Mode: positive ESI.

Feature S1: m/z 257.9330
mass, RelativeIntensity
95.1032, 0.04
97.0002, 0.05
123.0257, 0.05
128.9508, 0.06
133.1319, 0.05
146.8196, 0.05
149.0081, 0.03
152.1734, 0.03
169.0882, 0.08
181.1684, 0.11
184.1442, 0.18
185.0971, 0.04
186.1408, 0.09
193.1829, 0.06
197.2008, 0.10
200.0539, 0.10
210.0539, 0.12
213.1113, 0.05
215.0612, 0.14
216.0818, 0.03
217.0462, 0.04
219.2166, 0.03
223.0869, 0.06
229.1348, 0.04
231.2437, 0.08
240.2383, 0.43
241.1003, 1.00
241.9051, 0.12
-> Reads as inorganic or metal-containing ion. This scan alone may not settle the call. Observed at 1.0 min.

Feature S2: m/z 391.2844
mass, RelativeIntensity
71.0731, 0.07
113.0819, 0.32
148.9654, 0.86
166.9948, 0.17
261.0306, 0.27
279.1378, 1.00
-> Ion formula probably C24H39O4+. This scan alone may not settle the call. Much of the strong signal is not assigned to this ion. Observed at 1.0 min.

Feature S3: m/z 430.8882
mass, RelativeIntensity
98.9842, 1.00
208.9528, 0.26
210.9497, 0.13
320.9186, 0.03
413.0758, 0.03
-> Reads as inorganic or metal-containing ion. Observed at 1.0 min.

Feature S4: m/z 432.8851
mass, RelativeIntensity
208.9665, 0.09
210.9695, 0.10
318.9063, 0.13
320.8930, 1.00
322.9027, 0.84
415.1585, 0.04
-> Reads as inorganic or metal-containing ion. Observed at 1.1 min.

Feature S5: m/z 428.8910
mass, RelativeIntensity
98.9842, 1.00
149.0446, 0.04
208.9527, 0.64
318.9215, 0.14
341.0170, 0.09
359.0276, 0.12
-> Likely Tris(1,3-dichloro-2-propyl) phosphate, O=P(OC(CCl)CCl)(OC(CCl)CCl)OC(CCl)CCl or a close isomer (C9H15Cl6O4P, [M+H]+). Likely class: Organic phosphoric acids and derivatives. Observed at 1.1 min.
Candidates for C9H15Cl6O4P [M+H]+, with the chance of each: Tris(1,3-dichloro-2-propyl) phosphate, O=P(OC(CCl)CCl)(OC(CCl)CCl)OC(CCl)CCl: 40% | not listed: 60%
Annotated peaks: 208.9527 C3H8Cl2O4P+

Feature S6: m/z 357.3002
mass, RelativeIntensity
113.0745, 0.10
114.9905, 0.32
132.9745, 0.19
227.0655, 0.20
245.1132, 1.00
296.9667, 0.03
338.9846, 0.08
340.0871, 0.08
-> The ion is C21H41O4+. This scan alone may not settle the call. Much of the strong signal is not assigned to this ion. Observed at 1.2 min.

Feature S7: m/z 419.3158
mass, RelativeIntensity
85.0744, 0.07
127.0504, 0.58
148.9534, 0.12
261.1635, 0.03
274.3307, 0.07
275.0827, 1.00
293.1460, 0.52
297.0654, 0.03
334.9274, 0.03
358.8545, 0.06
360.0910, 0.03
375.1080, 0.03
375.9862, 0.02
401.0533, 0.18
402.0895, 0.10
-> Ion formula probably C26H43O4+. This scan alone may not settle the call. Much of the strong signal is not assigned to this ion. Observed at 1.2 min.

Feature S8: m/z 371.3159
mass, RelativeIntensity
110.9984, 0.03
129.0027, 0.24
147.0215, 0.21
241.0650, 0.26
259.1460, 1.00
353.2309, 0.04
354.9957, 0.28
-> The ion is C22H43O4+. This scan alone may not settle the call. Much of the strong signal is not assigned to this ion. Observed at 1.3 min.

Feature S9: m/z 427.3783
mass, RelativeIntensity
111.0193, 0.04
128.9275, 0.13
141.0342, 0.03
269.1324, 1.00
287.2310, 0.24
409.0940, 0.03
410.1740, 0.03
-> Ion formula probably C26H51O4+. Much of the strong signal is not assigned to this ion. Observed at 1.3 min.

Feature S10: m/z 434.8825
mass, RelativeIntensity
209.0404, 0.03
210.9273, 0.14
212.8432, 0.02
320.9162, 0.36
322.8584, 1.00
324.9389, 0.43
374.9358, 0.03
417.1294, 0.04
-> Reads as inorganic or metal-containing ion. Observed at 1.3 min.

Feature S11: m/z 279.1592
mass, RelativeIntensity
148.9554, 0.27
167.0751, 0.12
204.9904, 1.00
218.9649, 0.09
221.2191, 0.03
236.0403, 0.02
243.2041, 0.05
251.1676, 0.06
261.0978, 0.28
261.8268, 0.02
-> The ion is C16H23O4+. This scan alone may not settle the call. Much of the strong signal is not assigned to this ion. Observed at 1.4 min.

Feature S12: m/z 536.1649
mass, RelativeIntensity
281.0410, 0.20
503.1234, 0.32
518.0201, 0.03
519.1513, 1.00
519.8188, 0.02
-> Reads as siloxane background ion. This scan alone may not settle the call. Observed at 1.4 min.

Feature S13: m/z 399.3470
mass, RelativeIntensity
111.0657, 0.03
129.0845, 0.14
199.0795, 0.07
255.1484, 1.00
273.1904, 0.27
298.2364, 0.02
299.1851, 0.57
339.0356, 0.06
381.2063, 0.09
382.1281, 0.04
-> The ion is C24H47O4+. This scan alone may not settle the call. Much of the strong signal is not assigned to this ion. Observed at 1.5 min.

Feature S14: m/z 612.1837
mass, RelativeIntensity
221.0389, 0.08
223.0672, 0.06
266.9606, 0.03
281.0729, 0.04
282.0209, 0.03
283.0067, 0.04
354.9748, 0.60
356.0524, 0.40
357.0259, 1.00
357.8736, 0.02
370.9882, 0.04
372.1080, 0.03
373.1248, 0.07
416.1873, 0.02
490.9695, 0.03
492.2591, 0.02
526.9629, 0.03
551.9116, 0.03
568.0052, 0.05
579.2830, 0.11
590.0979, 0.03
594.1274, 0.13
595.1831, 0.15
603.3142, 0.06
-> Reads as siloxane background ion. This scan alone may not settle the call. Observed at 1.6 min.

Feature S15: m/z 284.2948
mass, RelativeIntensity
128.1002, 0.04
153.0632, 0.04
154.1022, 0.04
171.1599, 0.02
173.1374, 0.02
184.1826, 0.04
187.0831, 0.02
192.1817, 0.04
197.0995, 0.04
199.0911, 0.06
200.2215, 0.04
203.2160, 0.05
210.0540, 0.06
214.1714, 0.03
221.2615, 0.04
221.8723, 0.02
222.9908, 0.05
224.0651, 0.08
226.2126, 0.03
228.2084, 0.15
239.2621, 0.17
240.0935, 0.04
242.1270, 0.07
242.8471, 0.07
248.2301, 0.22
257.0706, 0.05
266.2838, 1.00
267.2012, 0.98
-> C18H38NO+; most likely C18H37NO as [M+H]+. No structure assigned. Observed at 1.7 min.

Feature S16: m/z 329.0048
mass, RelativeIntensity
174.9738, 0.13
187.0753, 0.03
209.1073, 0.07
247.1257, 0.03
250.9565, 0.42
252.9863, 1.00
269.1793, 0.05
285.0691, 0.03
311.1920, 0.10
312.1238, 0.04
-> Reads as inorganic or metal-containing ion. This scan alone may not settle the call. Observed at 1.8 min.

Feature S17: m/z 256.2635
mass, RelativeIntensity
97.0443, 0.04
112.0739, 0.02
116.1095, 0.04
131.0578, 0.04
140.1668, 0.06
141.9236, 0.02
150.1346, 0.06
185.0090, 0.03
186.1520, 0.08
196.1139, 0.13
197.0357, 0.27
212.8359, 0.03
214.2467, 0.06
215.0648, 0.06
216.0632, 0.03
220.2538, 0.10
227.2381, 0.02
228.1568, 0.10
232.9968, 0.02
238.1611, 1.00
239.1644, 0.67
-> Ion formula probably C16H34NO+. Much of the strong signal is not assigned to this ion. Observed at 1.8 min.

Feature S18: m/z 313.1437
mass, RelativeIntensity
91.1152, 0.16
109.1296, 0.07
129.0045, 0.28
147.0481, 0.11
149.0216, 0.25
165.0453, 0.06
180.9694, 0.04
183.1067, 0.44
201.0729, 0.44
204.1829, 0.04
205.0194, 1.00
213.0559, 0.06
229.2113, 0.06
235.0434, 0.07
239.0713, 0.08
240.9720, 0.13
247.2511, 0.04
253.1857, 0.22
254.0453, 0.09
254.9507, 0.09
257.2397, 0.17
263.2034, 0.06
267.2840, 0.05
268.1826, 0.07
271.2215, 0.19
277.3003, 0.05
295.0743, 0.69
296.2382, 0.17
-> Ion formula probably C19H21O4+. Much of the strong signal is not assigned to this ion. Observed at 1.9 min.

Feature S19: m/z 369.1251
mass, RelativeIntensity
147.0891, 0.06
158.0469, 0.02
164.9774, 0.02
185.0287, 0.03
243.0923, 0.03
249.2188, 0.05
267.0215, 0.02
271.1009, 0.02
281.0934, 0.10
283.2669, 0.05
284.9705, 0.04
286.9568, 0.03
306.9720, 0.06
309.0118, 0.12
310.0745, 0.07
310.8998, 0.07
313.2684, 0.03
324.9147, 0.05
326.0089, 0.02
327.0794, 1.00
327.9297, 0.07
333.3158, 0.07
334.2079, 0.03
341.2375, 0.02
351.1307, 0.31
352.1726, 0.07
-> Tentatively 2-Isopropylphenyl diphenyl phosphate, CC(C)c1ccccc1OP(=O)(Oc1ccccc1)Oc1ccccc1 or a related isomer (C21H21O4P, [M+H]+). Observed at 1.9 min.
Candidates for C21H21O4P [M+H]+, with the chance of each: 2-Isopropylphenyl diphenyl phosphate, CC(C)c1ccccc1OP(=O)(Oc1ccccc1)Oc1ccccc1: 23% | diphenyl (4-propan-2-ylphenyl) phosphate, CC(C)c1ccc(OP(=O)(Oc2ccccc2)Oc2ccccc2)cc1: 3% | not listed: 74%
Annotated peaks: 281.0934 C14H18O4P+ (loss of C7H4) | 327.0794 C18H16O4P+ (loss of C3H6)

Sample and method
Sample origin: Homo sapiens
Instrument: LTQ Orbitrap Velos
Study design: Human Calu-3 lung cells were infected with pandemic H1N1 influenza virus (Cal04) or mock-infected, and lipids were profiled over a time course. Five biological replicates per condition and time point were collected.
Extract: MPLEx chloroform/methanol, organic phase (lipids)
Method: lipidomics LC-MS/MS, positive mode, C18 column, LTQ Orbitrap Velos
Treatment: mock infection
Strain: Calu-3
Time: 36 h
Material: cultured lung cells, lipid extract
Title: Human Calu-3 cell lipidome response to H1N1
